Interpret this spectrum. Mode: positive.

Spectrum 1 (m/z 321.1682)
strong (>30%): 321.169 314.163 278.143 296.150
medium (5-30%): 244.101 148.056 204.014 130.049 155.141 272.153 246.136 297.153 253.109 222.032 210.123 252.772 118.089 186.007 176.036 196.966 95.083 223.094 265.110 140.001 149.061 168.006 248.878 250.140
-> Neutral losses: C2H5NO2 to 246.136, C8H13NO5 to 118.089. RT 4.7 min.

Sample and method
Species named by the depositors: Homo sapiens
Acquired on: maXis
Sample metadata: method: UPLC-Q-TOF maXis positive mode; material: personal beauty product
Data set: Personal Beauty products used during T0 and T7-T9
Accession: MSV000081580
